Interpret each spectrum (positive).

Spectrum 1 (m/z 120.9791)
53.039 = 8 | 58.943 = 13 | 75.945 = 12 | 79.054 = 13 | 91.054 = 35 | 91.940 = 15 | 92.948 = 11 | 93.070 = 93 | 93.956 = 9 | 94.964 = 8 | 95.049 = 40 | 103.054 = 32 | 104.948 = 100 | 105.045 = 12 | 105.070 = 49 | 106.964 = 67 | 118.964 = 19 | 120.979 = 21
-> Likely nickel adduct ion: NiC2H7O2+. (p = 0.88). Eluted at 17.2 min.

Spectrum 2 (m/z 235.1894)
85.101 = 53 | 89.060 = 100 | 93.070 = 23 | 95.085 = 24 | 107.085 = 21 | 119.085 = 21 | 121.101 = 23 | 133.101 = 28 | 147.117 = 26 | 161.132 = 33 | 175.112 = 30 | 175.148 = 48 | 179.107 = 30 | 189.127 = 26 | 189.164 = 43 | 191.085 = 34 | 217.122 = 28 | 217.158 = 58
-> Ion C12H27O4+, likely [M+H]+ of C12H26O4; structure open. Eluted at 17.2 min.

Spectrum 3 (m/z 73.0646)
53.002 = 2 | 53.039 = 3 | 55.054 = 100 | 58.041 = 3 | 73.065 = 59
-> Ion C4H9O+, likely [M+H]+ of C4H8O; structure open. (p = 0.95). Eluted at 17.2 min.
Peak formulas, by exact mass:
  55.054 = C4H7+ (H2O lost)
  73.065 = C4H9O+ (precursor)
Structure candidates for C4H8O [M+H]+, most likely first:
  Butanone, CCC(C)=O 0.47
  2-methylpropanal, CC(C)C=O 0.11
  something else 0.42

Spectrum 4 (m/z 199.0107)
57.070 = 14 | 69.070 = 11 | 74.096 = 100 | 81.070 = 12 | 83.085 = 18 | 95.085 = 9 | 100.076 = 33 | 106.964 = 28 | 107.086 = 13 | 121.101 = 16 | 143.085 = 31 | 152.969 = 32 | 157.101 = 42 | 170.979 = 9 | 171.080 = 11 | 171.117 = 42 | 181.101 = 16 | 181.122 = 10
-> Likely nickel adduct ion: NiC4H13O5+. A better scan would help confirm this. (p = 0.72). Eluted at 17.2 min.

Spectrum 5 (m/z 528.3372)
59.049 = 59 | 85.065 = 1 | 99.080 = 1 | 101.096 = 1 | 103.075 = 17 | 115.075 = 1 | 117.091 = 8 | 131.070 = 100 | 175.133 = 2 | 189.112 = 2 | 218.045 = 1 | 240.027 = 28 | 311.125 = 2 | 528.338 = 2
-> Ion C24H50NO11+, likely [M+NH4]+ of C24H46O11; structure open. (p = 0.87). Eluted at 17.3 min.
Peak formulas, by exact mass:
  59.049 = C3H7O+
  103.075 = C5H11O2+
  117.091 = C6H13O2+
  131.070 = C6H11O3+
  528.338 = C24H50NO11+ (precursor)

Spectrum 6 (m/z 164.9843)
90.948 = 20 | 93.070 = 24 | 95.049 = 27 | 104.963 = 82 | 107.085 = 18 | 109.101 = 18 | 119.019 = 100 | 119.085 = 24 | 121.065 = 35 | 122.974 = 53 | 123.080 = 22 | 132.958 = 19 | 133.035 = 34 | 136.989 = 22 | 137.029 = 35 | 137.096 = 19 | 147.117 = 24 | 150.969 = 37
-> Mass differences fit CO to 136.989, CH4O to 132.958, C2H2O to 122.974, C2H4O2 to 104.963. Eluted at 17.3 min.

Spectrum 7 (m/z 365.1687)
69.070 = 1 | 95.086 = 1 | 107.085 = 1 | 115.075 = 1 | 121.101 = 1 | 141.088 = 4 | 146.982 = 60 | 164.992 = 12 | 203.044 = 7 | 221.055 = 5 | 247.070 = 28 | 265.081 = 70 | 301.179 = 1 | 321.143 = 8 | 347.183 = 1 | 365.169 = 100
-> Likely bis(2-butoxyethyl) 2-hydroxyethyl phosphate, CCCCOCCOP(=O)(OCCO)OCCOCCCC (C14H31O7P, [M+Na]+). Class: Organic phosphoric acids and derivatives. (p = 0.74). Eluted at 17.3 min.
Peak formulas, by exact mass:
  141.088 = C6H14NaO2+
  146.982 = C2H5NaO4P+
  164.992 = C2H7NaO5P+
  203.044 = C6H13NaO4P+
  221.055 = C6H15NaO5P+
  247.070 = C8H17NaO5P+
  265.081 = C8H19NaO6P+
  321.143 = C12H27NaO6P+ (C2H4O lost)
  365.169 = C14H31NaO7P+ (precursor)
Structure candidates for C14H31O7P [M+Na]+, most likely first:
  bis(2-butoxyethyl) 2-hydroxyethyl phosphate, CCCCOCCOP(=O)(OCCO)OCCOCCCC 0.74
  something else 0.26

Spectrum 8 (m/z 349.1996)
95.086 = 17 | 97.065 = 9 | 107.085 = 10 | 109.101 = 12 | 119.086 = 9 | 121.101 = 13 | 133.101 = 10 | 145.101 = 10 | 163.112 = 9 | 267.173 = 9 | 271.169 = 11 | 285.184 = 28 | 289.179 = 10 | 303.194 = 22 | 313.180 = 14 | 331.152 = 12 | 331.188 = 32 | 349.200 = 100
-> Ion C20H29O5+, likely [M+H]+ of C20H28O5; structure open. (p = 0.78). Eluted at 17.3 min.
Peak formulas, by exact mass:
  95.086 = C7H11+
  97.065 = C6H9O+
  107.085 = C8H11+
  109.101 = C8H13+
  119.086 = C9H11+
  121.101 = C9H13+
  133.101 = C10H13+
  145.101 = C11H13+
  163.112 = C11H15O+
  267.173 = C19H23O+ (CH6O4 lost)
  271.169 = C18H23O2+ (C2H6O3 lost)
  285.184 = C19H25O2+ (CH2O2 + H2O lost)
  289.179 = C18H25O3+ (C2H4O2 lost)
  303.194 = C19H27O3+ (CH2O2 lost)
  313.180 = C20H25O3+ (2 H2O lost)
  349.200 = C20H29O5+ (precursor)

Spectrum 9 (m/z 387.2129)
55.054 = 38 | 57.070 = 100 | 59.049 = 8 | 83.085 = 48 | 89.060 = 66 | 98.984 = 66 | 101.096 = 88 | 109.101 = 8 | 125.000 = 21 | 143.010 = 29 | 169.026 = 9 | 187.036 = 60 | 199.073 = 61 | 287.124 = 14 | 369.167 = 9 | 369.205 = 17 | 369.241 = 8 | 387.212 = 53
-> Ion C16H36O8P+, likely [M+H]+ of C16H35O8P; structure open. Class: Organic phosphoric acids and derivatives. (p = 0.88). Eluted at 17.3 min.
Peak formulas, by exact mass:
  55.054 = C4H7+
  57.070 = C4H9+
  59.049 = C3H7O+
  83.085 = C6H11+
  89.060 = C4H9O2+
  98.984 = H4O4P+
  101.096 = C6H13O+
  109.101 = C8H13+
  125.000 = C2H6O4P+
  143.010 = C2H8O5P+
  169.026 = C4H10O5P+
  187.036 = C4H12O6P+
  199.073 = C6H16O5P+
  287.124 = C10H24O7P+
  387.212 = C16H36O8P+ (precursor)
Structure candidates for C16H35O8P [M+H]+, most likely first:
  bis[2-(2-butoxyethoxy)ethyl] hydrogen phosphate, CCCCOCCOCCOP(=O)(O)OCCOCCOCCCC 0.11
  CCCCOCCOP(=O)(OCCOCCO)OCCOCCCC (in silico) 0.07
  something else 0.82

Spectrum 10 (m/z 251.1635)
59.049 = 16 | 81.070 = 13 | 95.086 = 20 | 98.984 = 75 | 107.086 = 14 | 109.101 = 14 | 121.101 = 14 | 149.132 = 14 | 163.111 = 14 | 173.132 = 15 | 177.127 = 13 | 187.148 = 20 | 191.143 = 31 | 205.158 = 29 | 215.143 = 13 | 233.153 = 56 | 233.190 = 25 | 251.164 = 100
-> Ion C15H23O3+, likely [M+H]+ of C15H22O3; structure open. (p = 0.91). Eluted at 17.3 min.
Peak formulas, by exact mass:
  59.049 = C3H7O+
  81.070 = C6H9+
  95.086 = C7H11+
  107.086 = C8H11+
  109.101 = C8H13+
  121.101 = C9H13+
  149.132 = C11H17+
  163.111 = C11H15O+ (C4H8O2 lost)
  173.132 = C13H17+ (C2H6O3 lost)
  177.127 = C12H17O+ (C3H6O2 lost)
  187.148 = C14H19+ (CH2O2 + H2O lost)
  191.143 = C13H19O+ (C2H4O2 lost)
  205.158 = C14H21O+ (CH2O2 lost)
  215.143 = C15H19O+ (2 H2O lost)
  233.153 = C15H21O2+ (H2O lost)
  251.164 = C15H23O3+ (precursor)

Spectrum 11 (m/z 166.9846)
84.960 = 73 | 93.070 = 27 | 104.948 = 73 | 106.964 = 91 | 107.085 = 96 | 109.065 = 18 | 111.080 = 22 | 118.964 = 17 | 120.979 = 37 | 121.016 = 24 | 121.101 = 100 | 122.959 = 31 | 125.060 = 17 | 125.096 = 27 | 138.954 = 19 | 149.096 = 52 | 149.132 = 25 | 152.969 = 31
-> Likely nickel adduct ion: NiC3H9O4+. (p = 0.69). Eluted at 17.3 min.

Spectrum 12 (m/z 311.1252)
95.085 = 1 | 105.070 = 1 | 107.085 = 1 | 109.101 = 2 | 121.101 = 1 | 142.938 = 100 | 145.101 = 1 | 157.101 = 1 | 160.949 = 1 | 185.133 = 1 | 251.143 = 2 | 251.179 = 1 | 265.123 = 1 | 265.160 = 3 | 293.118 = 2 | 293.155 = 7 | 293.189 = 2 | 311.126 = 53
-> The ion is C17H20NaO4+. Another ion of the same compound would help confirm this. Some main peaks are unassigned, so the spectrum may be mixed. Eluted at 17.3 min.

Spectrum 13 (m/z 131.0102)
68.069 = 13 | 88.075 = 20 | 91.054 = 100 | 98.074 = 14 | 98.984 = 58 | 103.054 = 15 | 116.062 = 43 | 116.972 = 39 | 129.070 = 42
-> Reads as inorganic or metal-containing ion. A better scan would help confirm this. (p = 0.78). Eluted at 17.4 min.

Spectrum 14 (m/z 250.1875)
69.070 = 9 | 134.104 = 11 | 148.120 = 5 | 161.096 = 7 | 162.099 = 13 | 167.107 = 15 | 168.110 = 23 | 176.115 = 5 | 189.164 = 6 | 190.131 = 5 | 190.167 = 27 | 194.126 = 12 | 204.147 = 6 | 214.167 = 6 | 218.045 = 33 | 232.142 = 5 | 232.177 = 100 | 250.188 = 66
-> Mass differences fit H2O to 232.177, C4H8 to 194.126, C2H4O2 to 190.167. Small ions: 69.070 C5H9+. Eluted at 17.4 min.

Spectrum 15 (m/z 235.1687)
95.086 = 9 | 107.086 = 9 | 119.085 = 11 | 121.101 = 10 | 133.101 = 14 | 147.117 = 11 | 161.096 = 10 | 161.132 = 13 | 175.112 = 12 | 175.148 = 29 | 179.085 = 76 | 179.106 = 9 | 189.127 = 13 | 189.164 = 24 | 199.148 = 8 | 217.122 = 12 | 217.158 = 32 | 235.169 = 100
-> The ion is C15H23O2+. (p = 1.00). Eluted at 17.4 min.
Peak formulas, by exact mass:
  95.086 = C7H11+
  107.086 = C8H11+
  119.085 = C9H11+
  121.101 = C9H13+
  133.101 = C10H13+
  147.117 = C11H15+ (C4H8O2 lost)
  161.096 = C11H13O+ (C4H10O lost)
  161.132 = C12H17+ (C3H6O2 lost)
  175.112 = C12H15O+ (C3H8O lost)
  175.148 = C13H19+ (C2H4O2 lost)
  179.106 = C11H15O2+ (C4H8 lost)
  189.127 = C13H17O+ (C2H6O lost)
  189.164 = C14H21+ (CH2O2 lost)
  199.148 = C15H19+ (2 H2O lost)
  217.158 = C15H21O+ (H2O lost)
  235.169 = C15H23O2+ (precursor)
Structure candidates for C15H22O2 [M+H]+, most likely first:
  Valerenic acid, CC(=CC1CCC(C)C2CCC(C)=C12)C(=O)O 0.44
  CC12CCC3C(=C1CC(=O)O2)CCCC3(C)C 0.05
  something else 0.51

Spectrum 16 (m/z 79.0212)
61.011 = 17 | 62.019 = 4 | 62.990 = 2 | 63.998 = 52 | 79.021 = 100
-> Best structure, with high confidence: Dimethyl sulfoxide, C[S+](C)[O-] (C2H6OS, [M+H]+). (p = 0.90). Eluted at 17.4 min.
Peak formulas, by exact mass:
  61.011 = C2H5S+ (H2O lost)
  79.021 = C2H7OS+ (precursor)
Structure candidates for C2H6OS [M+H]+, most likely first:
  Dimethyl sulfoxide, C[S+](C)[O-] 0.90
  something else 0.10

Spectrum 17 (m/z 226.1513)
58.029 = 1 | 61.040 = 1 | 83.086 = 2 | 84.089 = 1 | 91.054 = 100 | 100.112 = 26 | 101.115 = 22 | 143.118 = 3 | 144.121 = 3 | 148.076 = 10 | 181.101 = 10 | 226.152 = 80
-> Ion formula probably C13H21O3+. The selected precursor is its M+1 isotope peak. (p = 0.54). Eluted at 17.4 min.

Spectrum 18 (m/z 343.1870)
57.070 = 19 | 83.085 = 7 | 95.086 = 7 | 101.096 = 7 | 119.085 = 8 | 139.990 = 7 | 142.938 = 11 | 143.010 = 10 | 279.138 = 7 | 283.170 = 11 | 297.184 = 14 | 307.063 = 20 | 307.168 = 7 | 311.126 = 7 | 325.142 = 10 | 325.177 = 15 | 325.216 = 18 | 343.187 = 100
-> Ion formula probably C19H28NaO4+. (p = 0.60). Eluted at 17.4 min.
Peak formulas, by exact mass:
  57.070 = C4H9+
  83.085 = C6H11+
  95.086 = C7H11+
  101.096 = C6H13O+
  119.085 = C9H11+
  143.010 = C7H4NaO2+
  283.170 = C19H23O2+ (H5NaO2 lost)
  325.177 = C19H26NaO3+ (H2O lost)
  343.187 = C19H28NaO4+ (precursor)

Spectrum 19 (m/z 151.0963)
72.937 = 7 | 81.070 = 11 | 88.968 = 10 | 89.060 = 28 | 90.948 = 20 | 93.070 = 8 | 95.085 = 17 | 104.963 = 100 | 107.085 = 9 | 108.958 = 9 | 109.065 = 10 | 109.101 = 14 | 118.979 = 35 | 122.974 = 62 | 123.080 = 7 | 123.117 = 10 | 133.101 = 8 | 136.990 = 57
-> Ion C6H15O4+, likely [M+H]+ of C6H14O4; structure open. Some main peaks are unassigned, so the spectrum may be mixed. Eluted at 17.4 min.

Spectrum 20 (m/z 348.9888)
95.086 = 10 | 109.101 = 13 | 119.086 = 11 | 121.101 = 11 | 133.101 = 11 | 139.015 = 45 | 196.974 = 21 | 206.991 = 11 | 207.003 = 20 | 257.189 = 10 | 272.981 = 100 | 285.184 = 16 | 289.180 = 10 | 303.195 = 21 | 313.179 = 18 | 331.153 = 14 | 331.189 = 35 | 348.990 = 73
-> [M+Na]+ of C9H18Cl3O4P; probably Tris(1-chloro-2-propyl)phosphate, CC(CCl)OP(=O)(OC(C)CCl)OC(C)CCl or a near isomer. Class: Organic phosphoric acids and derivatives. (p = 0.79). Eluted at 17.4 min.
Peak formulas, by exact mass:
  95.086 = C7H11+
  109.101 = C8H13+
  119.086 = C9H11+
  121.101 = C9H13+
  348.990 = C9H18Cl3NaO4P+ (precursor)
Structure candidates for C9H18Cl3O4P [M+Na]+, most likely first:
  Tris(1-chloro-2-propyl)phosphate, CC(CCl)OP(=O)(OC(C)CCl)OC(C)CCl 0.35
  Tris(3-chloropropyl) phosphate, O=P(OCCCCl)(OCCCCl)OCCCCl 0.07
  Tris(2-chloropropyl) phosphate, CC(Cl)COP(=O)(OCC(C)Cl)OCC(C)Cl 0.05
  something else 0.53

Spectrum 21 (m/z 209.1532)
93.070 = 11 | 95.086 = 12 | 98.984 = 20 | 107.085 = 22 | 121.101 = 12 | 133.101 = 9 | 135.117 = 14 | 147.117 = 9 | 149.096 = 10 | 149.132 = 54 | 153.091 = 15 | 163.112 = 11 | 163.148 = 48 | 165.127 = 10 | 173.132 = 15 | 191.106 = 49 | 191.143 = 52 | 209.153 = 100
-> Ion C13H21O2+, likely [M+H]+ of C13H20O2; structure open. (p = 0.77). Eluted at 17.4 min.
Peak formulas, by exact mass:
  93.070 = C7H9+
  95.086 = C7H11+
  107.085 = C8H11+
  121.101 = C9H13+ (C4H8O2 lost)
  133.101 = C10H13+ (C3H8O2 lost)
  135.117 = C10H15+ (C3H6O2 lost)
  147.117 = C11H15+ (C2H6O2 lost)
  149.096 = C10H13O+ (C3H8O lost)
  149.132 = C11H17+ (C2H4O2 lost)
  153.091 = C9H13O2+ (C4H8 lost)
  163.112 = C11H15O+ (C2H6O lost)
  163.148 = C12H19+ (CH2O2 lost)
  165.127 = C11H17O+ (C2H4O lost)
  173.132 = C13H17+ (2 H2O lost)
  191.143 = C13H19O+ (H2O lost)
  209.153 = C13H21O2+ (precursor)

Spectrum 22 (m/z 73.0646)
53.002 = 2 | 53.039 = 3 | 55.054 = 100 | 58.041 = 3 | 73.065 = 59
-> Ion C4H9O+, likely [M+H]+ of C4H8O; structure open. Class: Organooxygen compounds. (p = 0.95). Eluted at 17.4 min.
Peak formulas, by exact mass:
  55.054 = C4H7+ (H2O lost)
  73.065 = C4H9O+ (precursor)
Structure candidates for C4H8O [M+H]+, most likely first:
  Butanone, CCC(C)=O 0.47
  2-methylpropanal, CC(C)C=O 0.11
  something else 0.42

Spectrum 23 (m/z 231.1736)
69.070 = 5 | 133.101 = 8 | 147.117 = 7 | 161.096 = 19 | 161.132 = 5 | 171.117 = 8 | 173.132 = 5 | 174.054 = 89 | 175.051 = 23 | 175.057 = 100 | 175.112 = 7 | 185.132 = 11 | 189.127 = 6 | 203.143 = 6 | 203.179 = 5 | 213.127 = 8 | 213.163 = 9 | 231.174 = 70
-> The ion is C16H23O+. A better scan would help confirm this. Eluted at 17.4 min.

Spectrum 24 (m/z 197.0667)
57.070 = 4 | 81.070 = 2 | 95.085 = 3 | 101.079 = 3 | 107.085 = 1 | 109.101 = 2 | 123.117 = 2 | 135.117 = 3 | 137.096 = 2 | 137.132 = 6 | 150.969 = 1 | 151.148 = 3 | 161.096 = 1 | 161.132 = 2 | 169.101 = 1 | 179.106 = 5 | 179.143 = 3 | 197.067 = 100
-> Small ions: 81.070 C6H9+. Eluted at 17.5 min.

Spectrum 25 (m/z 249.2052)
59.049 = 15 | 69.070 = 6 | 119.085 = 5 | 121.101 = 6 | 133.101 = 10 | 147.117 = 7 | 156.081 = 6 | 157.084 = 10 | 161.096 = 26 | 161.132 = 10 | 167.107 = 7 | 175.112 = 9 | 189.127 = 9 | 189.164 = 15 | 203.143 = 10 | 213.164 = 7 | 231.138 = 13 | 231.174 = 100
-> Small ions: 59.049 C3H7O+. Eluted at 17.5 min.

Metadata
MS platform: Q Exactive HF
Method: LC-HRMS Q Exactive HF, positive mode
Material: river surface water
Setting: river, Luxembourg monitoring
Extract: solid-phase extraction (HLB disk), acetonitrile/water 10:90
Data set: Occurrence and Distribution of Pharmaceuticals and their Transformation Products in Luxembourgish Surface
